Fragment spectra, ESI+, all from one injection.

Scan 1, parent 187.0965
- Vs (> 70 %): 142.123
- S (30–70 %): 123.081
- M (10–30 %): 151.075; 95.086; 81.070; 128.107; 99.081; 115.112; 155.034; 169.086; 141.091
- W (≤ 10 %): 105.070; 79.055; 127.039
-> Ion C9H15O4+, likely [M+H]+ of C9H14O4; structure open. RT = 97 s.
Annotated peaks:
  169.086 = C9H13O3+ (loss of H2O)
  151.075 = C9H11O2+ (loss of 2 H2O)
  141.091 = C8H13O2+ (loss of CH2O2)
  127.039 = C6H7O3+ (loss of C3H8O)
  115.112 = C7H15O+ (loss of C2O3)
  105.070 = C8H9+ (loss of CH6O4)
  99.081 = C6H11O+ (loss of C3H4O3)
  95.086 = C7H11+ (loss of C2H4O4)
  81.070 = C6H9+
  79.055 = C6H7+

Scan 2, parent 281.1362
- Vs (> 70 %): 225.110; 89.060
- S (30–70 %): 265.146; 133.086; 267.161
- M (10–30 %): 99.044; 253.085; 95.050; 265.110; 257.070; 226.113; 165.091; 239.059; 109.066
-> Small ions: 133.086 C6H13O3+, 99.044 C5H7O2+, 95.050 C6H7O+, 89.060 C4H9O2+. Commonly read as 133.086 (polyethylene glycol unit), 89.060 (polyethylene glycol unit), though other structures fit. RT = 98 s

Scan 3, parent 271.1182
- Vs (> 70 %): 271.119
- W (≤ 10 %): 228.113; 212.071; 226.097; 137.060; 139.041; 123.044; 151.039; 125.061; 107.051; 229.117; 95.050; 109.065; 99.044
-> Formula candidates: C14H15N4O2+, score 0.15. Losses from the precursor: HNCO to 228.113, CH3NO to 226.097, C6H10O4 to 125.061, C6H10O5 to 109.065. Small ions: 123.044 C7H7O2+, 109.065 C7H9O+, 99.044 C5H7O2+, 95.050 C6H7O+. RT = 99 s

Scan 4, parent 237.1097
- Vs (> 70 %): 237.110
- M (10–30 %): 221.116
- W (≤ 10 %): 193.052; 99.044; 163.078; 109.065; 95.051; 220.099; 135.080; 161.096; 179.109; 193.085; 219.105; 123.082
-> Ion formula probably C11H18NaO4+. The call may need more than this one scan. RT = 99 s

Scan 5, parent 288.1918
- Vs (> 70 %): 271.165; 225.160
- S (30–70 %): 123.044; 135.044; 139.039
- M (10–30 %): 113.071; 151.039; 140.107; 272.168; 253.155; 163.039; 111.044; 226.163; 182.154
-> Ion C13H26N3O4+, likely [M+H]+ of C13H25N3O4; structure open. Class: Carboxylic acids and derivatives. RT = 101 s.
Annotated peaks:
  271.165 = C13H23N2O4+ (loss of NH3)
  253.155 = C13H21N2O3+ (loss of H2O + NH3)
  225.160 = C12H21N2O2+ (loss of CH5NO2)
  182.154 = C11H20NO+
  151.039 = C8H7O3+
  140.107 = C8H14NO+
  139.039 = C7H7O3+
  135.044 = C8H7O2+
  123.044 = C7H7O2+
  113.071 = C5H9N2O+
  111.044 = C6H7O2+
Ranked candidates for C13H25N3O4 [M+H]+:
  Citrulline-C7:0, CCCCCCC(=O)NC(CCCNC(N)=O)C(=O)O (in silico) 0.10
  other 0.90

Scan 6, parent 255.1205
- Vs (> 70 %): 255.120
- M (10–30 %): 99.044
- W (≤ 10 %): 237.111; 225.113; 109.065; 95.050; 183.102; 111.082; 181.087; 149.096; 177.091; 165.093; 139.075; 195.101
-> Ion formula probably C11H20NaO5+. The call may need more than this one scan. RT = 101 s

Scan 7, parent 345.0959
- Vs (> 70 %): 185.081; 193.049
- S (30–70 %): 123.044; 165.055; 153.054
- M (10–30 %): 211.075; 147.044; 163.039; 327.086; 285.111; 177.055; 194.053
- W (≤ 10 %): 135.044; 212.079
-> Ion formula probably C18H17O7+. RT = 102 s.
Annotated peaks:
  327.086 = C18H15O6+ (loss of H2O)
  211.075 = C14H11O2+
  193.049 = C10H9O4+
  177.055 = C10H9O3+
  165.055 = C9H9O3+
  163.039 = C9H7O3+
  153.054 = C8H9O3+
  147.044 = C9H7O2+
  135.044 = C8H7O2+
  123.044 = C7H7O2+

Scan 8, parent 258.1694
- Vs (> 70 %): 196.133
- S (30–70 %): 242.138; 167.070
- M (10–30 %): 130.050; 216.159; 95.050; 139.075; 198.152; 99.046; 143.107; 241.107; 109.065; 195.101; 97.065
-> Ion formula probably C13H24NO4+. RT = 102 s.
Annotated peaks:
  242.138 = C12H20NO4+ (loss of CH4)
  216.159 = C11H22NO3+ (loss of C2H2O)
  196.133 = C11H18NO2+ (loss of C2H6O2)
  195.101 = C11H15O3+ (loss of C2H9NO)
  143.107 = C8H15O2+
  139.075 = C8H11O2+
  109.065 = C7H9O+
  97.065 = C6H9O+
  95.050 = C6H7O+

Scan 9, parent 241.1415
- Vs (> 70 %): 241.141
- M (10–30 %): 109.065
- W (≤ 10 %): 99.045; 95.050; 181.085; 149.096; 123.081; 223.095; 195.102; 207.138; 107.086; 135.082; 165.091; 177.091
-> No annotation. RT = 103 s

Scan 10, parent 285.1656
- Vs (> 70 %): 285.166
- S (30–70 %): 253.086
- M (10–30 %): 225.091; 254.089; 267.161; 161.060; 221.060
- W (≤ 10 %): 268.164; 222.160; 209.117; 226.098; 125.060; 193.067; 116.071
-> No annotation. RT = 103 s

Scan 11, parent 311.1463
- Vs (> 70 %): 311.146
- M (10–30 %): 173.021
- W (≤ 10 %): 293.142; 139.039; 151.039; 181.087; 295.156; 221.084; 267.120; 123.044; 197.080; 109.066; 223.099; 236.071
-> Ion formula probably C14H24NaO6+. A better scan would help confirm this. RT = 103 s

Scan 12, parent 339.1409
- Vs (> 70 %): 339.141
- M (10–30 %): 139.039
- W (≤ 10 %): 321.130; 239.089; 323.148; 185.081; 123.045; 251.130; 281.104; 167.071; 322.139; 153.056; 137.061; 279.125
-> Ion formula probably C15H24NaO7+. The call may need more than this one scan. RT = 103 s.
Annotated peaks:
  339.141 = C15H24NaO7+ precursor
  322.139 = C15H23NaO6+•
  321.130 = C15H22NaO6+ (loss of H2O)
  239.089 = C10H16NaO5+
  185.081 = C9H13O4+
  167.071 = C9H11O3+
  139.039 = C7H7O3+
  123.045 = C7H7O2+

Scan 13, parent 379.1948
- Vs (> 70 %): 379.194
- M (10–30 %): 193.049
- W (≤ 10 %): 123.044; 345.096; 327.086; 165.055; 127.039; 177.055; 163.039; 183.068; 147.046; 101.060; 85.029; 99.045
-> Small ions: 127.039 C6H7O3+, 123.044 C7H7O2+, 101.060 C5H9O2+, 99.045 C5H7O2+, 85.029 C4H5O2+. RT = 104 s

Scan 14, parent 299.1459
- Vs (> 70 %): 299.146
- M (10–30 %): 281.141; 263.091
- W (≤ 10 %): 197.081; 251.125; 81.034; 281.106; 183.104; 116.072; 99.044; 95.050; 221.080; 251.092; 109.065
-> Ion formula C13H24NaO6+; adduct and structure open. A better scan would help confirm this. RT = 104 s

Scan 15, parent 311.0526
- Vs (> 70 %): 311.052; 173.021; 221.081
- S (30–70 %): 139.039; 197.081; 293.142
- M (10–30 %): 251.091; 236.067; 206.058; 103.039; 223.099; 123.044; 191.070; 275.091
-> Ion formula C15H12NaO6+; adduct and structure open. Another ion of the same compound would help confirm this. RT = 105 s

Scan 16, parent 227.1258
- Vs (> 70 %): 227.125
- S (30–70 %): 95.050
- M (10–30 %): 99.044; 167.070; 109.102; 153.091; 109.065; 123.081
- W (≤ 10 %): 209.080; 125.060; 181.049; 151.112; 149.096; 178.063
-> Small ions: 151.112 C10H15O+, 149.096 C10H13O+. RT = 105 s

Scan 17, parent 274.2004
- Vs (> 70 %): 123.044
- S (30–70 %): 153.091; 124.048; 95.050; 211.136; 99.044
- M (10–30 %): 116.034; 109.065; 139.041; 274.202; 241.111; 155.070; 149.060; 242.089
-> Ion formula probably C14H28NO4+. A better scan would help confirm this. Much of the strong signal is not assigned to this ion. RT = 105 s

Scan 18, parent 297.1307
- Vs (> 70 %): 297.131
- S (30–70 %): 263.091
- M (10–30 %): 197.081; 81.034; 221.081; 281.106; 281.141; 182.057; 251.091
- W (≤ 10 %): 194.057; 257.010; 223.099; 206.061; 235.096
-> Ion formula probably C13H22NaO6+. Another ion of the same compound would help confirm this. RT = 106 s

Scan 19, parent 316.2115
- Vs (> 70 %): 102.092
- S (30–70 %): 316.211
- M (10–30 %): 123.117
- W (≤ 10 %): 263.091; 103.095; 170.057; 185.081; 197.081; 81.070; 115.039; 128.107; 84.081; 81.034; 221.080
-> Ion C16H30NO5+, likely [M+H]+ of C16H29NO5; structure open. Class: Fatty Acyls. RT = 106 s.
Annotated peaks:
  316.211 = C16H30NO5+ precursor
  185.081 = C9H13O4+
  123.117 = C9H15+
  115.039 = C5H7O3+
  102.092 = C5H12NO+
  81.070 = C6H9+
Ranked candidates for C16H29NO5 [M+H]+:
  COC(=O)CCC(=O)OCCN1C(C)(C)CC(O)CC1(C)C 0.11
  CC1(C)CC(OC(=O)CCCC(=O)O)CC(C)(C)N1CCO (in silico) 0.03
  COC(=O)CCC(=O)OC1CC(C)(C)N(CCO)C(C)(C)C1 (in silico) 0.03
  other 0.83

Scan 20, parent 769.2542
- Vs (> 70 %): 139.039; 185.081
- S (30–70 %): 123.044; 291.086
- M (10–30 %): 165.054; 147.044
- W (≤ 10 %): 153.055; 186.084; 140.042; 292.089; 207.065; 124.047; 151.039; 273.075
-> Ion formula probably C35H45O19+. RT = 107 s.
Annotated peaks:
  291.086 = C15H15O6+
  207.065 = C11H11O4+
  185.081 = C9H13O4+
  165.054 = C9H9O3+
  153.055 = C8H9O3+
  147.044 = C9H7O2+
  139.039 = C7H7O3+
  123.044 = C7H7O2+

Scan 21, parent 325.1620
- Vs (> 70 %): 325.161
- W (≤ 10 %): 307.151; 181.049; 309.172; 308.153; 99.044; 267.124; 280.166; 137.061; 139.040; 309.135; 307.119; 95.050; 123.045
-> Ion C15H26NaO6+, likely [M+Na]+ of C15H26O6; structure open. RT = 107 s

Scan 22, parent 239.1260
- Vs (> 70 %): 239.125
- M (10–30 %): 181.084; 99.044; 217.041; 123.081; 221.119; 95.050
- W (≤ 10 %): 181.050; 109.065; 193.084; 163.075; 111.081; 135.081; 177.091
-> Ion formula probably C11H20NaO4+. The call may need more than this one scan. RT = 108 s.
Annotated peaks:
  239.125 = C11H20NaO4+ precursor
  193.084 = C9H14NaO3+ (loss of C2H6O)
  181.084 = C8H14NaO3+ (loss of C3H6O)
  111.081 = C7H11O+
  109.065 = C7H9O+
  99.044 = C5H7O2+
  95.050 = C6H7O+

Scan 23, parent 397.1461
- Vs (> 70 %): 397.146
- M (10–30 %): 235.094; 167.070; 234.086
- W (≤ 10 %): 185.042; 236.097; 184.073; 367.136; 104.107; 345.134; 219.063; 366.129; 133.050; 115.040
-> [M+Na]+ of C17H26O9; a weak lead is Dihydrosyringin, COc1cc(CCCO)cc(OC)c1OC1OC(CO)C(O)C(O)C1O or something close to it. RT = 108 s.
Annotated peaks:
  397.146 = C17H26NaO9+ precursor
  367.136 = C16H24NaO8+ (loss of CH2O)
  235.094 = C11H16NaO4+
  234.086 = C11H15NaO4+•
  219.063 = C10H12NaO4+
  185.042 = C6H10NaO5+
  184.073 = C9H12O4+•
  167.070 = C9H11O3+
  133.050 = C5H9O4+
  115.040 = C5H7O3+
Ranked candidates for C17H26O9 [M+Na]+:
  Dihydrosyringin, COc1cc(CCCO)cc(OC)c1OC1OC(CO)C(O)C(O)C1O 0.41
  other 0.59

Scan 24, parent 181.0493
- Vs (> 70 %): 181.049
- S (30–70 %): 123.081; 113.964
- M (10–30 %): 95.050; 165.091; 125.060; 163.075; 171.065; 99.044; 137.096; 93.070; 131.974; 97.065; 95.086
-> Ion formula C9H9O4+; adduct and structure open. RT = 109 s

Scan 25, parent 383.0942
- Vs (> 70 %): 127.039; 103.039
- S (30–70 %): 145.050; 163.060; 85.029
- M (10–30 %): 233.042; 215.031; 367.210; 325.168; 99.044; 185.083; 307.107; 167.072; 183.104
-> Small ions: 127.039 C6H7O3+, 103.039 C4H7O3+, 99.044 C5H7O2+, 85.029 C4H5O2+. RT = 109 s

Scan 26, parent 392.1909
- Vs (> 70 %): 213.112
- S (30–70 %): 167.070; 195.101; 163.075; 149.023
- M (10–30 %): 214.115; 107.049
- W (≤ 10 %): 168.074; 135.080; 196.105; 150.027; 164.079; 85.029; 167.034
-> [M+NH4]+ of C17H26O9; a weak lead is Dihydrosyringin, COc1cc(CCCO)cc(OC)c1OC1OC(CO)C(O)C(O)C1O or something close to it. Class: Organooxygen compounds. RT = 109 s.
Annotated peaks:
  213.112 = C11H17O4+
  195.101 = C11H15O3+
  167.070 = C9H11O3+
  167.034 = C8H7O4+
  163.075 = C10H11O2+
  149.023 = C8H5O3+
  107.049 = C7H7O+
  85.029 = C4H5O2+
Ranked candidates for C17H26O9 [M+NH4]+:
  Dihydrosyringin, COc1cc(CCCO)cc(OC)c1OC1OC(CO)C(O)C(O)C1O 0.62
  other 0.38

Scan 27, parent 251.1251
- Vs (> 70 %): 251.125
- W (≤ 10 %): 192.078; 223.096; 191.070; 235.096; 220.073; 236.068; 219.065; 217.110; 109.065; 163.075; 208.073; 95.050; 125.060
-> Ion C12H20NaO4+, likely [M+Na]+ of C12H20O4; structure open. RT = 110 s

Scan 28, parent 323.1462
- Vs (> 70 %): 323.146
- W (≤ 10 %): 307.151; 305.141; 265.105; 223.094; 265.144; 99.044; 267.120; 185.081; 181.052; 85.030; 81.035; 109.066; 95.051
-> Ion C15H24NaO6+, likely [M+Na]+ of C15H24O6; structure open. RT = 111 s

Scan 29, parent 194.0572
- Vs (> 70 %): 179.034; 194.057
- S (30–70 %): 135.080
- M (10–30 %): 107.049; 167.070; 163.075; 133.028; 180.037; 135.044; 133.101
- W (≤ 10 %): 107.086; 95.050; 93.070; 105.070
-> Small ions: 95.050 C6H7O+. RT = 111 s

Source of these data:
Source given for the study: drinking fountain
Instrument: Q Exactive
Preparation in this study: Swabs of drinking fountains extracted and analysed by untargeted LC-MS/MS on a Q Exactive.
Setting: public drinking fountain
Material: drinking fountain swab
Dataset: Wide MS Course Human Habitat Group 5
Repository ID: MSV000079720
